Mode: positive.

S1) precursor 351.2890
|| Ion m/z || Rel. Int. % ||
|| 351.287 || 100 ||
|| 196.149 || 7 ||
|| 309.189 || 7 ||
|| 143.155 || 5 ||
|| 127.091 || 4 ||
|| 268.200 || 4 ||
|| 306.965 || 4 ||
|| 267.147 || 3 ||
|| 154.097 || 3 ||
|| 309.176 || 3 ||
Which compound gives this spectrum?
Tentative composition C20H40NaO3+. This ion alone may not settle the call. Retention 3.9 min.

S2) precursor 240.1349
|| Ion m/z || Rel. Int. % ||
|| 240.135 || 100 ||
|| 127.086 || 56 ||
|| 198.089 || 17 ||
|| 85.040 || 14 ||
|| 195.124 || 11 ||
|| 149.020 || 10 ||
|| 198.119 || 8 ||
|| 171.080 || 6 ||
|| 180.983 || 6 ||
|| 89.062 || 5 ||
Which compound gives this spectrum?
Losses from the precursor: C3H6 to 198.089. Low-mass fragments fit 85.040 C3H5N2O+. Formula: undetermined. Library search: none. Retention 3.9 min.

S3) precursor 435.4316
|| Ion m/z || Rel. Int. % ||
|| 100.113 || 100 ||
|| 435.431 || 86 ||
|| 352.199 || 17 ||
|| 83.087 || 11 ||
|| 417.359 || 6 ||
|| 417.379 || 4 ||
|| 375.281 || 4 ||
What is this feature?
Tentative composition C28H55N2O+. This scan alone may not settle the call. Retention 3.8 min.
Peak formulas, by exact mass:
  435.431 precursor
  100.113 C6H14N+

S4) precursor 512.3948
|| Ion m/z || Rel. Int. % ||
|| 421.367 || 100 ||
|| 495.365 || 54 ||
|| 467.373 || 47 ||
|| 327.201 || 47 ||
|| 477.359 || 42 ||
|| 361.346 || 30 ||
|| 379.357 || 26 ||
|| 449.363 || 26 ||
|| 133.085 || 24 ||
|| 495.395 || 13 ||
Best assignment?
Tentative composition C29H54NO6+. Retention 3.8 min.
Peak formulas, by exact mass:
  495.395 C29H53NO5+•
  477.359 C29H49O5+ loss of H2O + NH3
  467.373 C28H51O5+ loss of CH3NO
  449.363 C28H49O4+ loss of CH5NO2
  421.367 C27H49O3+ loss of C2H5NO3
  379.357 C25H47O2+ loss of C4H7NO4
  361.346 C25H45O+ loss of C4H9NO5

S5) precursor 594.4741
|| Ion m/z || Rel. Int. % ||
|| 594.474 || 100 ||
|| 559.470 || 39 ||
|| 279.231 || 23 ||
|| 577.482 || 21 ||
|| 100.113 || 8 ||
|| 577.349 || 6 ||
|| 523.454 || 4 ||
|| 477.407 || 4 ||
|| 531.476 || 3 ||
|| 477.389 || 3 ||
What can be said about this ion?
Low-mass fragments fit 100.113 C6H14N+. Formula: undetermined. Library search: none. Retention 3.8 min.

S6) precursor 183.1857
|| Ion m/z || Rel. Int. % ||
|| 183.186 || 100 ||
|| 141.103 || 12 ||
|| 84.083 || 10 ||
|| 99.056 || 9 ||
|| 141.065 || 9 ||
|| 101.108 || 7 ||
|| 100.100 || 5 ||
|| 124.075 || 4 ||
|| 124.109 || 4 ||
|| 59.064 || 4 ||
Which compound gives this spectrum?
Tentative composition C11H23N2+. This scan alone may not settle the call. Retention 3.9 min.

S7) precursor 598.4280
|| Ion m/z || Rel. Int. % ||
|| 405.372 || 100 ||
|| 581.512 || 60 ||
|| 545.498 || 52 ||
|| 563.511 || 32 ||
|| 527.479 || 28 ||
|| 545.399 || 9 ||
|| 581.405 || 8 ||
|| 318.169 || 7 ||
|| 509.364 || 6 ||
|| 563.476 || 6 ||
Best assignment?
Tentative composition C33H60NO8+. This scan alone may not settle the call. Retention 3.9 min.

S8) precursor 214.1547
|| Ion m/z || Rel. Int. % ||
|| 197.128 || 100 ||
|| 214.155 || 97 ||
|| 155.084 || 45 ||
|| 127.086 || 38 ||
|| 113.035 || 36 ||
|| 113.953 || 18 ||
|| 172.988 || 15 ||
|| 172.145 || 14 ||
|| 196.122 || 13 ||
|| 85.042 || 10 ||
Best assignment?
Tentative composition C10H20N3O2+. Retention 3.9 min.
Peak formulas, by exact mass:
  214.155 precursor
  197.128 C10H17N2O2+ loss of NH3
  196.122 C10H16N2O2+•
  172.145 C8H18N3O+ loss of C2H2O
  127.086 C6H11N2O+ loss of C4H9NO
  113.035 C4H5N2O2+ loss of C6H15N

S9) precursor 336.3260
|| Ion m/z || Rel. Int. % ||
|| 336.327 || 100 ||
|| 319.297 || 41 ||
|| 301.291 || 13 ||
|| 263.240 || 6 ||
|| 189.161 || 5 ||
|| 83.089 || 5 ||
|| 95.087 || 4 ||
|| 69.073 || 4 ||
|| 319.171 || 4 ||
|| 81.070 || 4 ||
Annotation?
The ion is C22H42NO+. Retention 3.8 min.

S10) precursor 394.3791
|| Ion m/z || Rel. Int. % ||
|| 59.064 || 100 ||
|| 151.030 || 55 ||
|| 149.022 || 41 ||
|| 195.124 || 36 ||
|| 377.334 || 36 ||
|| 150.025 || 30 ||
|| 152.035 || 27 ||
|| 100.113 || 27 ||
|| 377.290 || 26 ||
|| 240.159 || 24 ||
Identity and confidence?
Low-mass fragments fit 100.113 C6H14N+. Formula: undetermined. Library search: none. Retention 3.8 min.

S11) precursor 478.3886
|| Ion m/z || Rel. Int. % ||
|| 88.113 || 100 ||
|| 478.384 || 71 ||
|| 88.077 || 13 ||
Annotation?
Ranked ion formulas (unconfirmed): C29H52NO4+, score 0.72. Assuming C29H52NO4+: fragments: 88.113 C5H14N+, 88.077 C4H10NO+. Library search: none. Retention 3.8 min.

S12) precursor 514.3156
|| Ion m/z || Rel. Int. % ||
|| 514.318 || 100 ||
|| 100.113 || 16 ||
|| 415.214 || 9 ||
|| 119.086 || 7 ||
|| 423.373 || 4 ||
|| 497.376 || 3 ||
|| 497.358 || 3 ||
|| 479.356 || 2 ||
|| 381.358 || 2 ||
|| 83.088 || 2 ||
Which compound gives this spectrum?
Low-mass fragments fit 119.086 C9H11+, 100.113 C6H14N+. Formula: undetermined. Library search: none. Retention 3.7 min.

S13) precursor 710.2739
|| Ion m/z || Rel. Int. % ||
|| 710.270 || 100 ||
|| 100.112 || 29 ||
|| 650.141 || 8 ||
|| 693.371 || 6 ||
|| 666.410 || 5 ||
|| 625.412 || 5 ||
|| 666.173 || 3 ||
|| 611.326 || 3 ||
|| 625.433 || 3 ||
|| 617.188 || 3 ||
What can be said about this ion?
Low-mass fragments fit 100.112 C6H14N+. Formula: undetermined. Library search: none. Retention 3.9 min.

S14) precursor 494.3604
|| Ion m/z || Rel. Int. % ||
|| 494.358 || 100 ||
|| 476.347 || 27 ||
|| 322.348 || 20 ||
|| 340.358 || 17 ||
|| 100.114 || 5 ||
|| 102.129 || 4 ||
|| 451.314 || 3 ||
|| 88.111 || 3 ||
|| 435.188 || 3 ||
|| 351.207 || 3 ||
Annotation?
Tentative composition C25H53NO6P+. This scan alone may not settle the call. Retention 3.8 min.

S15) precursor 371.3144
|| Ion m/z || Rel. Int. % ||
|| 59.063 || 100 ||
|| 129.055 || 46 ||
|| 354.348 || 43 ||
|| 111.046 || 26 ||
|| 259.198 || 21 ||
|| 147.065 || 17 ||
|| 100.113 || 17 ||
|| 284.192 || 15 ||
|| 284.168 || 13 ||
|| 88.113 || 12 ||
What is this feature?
The ion is C22H43O4+. This scan alone may not settle the call. Retention 3.7 min.

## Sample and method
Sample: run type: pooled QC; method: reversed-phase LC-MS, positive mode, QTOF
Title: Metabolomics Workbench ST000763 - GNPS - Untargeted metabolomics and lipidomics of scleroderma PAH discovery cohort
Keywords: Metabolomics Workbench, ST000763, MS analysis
